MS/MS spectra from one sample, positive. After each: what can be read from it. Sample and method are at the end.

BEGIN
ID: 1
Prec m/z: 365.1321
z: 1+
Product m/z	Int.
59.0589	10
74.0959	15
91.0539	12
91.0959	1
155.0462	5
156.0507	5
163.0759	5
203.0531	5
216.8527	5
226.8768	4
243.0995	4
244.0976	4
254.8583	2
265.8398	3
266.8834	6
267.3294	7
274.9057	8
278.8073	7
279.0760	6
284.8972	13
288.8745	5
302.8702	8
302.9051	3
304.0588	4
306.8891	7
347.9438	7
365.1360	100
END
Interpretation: Low-mass fragments fit 91.0539 C7H7+, 74.0959 C4H12N+. Retention time: 338 s.

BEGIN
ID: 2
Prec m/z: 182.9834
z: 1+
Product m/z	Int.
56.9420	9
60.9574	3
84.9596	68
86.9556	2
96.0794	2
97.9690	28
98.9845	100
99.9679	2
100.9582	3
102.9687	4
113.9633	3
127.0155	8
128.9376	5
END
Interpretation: Likely inorganic or metal-containing ion. Confidence 0.80. Retention time: 339 s.

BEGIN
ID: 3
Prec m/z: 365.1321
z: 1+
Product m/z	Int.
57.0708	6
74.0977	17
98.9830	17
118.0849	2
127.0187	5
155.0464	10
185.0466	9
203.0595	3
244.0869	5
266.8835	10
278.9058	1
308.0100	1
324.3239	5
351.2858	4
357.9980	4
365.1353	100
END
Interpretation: Tentative composition C20H22NaO5+. A better scan would help confirm this. Retention time: 341 s.

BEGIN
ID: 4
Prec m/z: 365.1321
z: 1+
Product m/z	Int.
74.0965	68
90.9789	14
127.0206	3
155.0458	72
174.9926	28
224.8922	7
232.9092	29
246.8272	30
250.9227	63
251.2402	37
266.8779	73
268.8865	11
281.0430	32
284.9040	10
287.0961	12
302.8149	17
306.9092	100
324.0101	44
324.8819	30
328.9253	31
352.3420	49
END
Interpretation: Tentative composition C20H22NaO5+. A better scan would help confirm this. Retention time: 344 s.

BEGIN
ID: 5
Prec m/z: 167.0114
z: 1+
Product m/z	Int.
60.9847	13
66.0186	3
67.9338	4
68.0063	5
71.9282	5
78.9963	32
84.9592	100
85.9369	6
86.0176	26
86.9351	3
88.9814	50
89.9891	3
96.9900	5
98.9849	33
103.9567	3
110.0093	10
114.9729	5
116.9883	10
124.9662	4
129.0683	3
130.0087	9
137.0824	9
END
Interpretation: Likely inorganic or metal-containing ion. Confidence 0.80. Retention time: 346 s.

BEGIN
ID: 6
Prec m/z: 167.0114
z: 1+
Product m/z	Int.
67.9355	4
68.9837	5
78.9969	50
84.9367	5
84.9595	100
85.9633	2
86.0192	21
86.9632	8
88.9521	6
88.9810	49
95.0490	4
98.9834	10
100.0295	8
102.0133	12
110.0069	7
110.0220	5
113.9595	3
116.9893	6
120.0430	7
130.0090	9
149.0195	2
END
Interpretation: Likely inorganic or metal-containing ion. Confidence 0.80. Retention time: 348 s.

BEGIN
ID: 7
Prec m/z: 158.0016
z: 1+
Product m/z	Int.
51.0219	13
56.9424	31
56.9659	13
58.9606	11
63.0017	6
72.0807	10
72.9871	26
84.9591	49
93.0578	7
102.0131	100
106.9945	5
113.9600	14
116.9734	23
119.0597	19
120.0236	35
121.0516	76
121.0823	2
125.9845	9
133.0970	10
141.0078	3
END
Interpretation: Unassigned. Retention time: 349 s.

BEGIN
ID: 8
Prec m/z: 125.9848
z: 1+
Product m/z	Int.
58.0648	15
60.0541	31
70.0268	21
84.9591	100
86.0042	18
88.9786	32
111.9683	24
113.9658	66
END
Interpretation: Likely inorganic or metal-containing ion. Confidence 0.65. Retention time: 349 s.

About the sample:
Organism: Streptomyces sp.
Study design: An endophytic Streptomyces strain from Citrus was cultured in two media and analysed by LC-MS for molecular networking. Culture broth (Meio) and mycelium (Micelio) extracts, some with XAD resin, were compared.
Material: culture broth
Strain: CBMAI 2043
Title: Endophytic Streptomyces sp. CBMAI 2043
Accession: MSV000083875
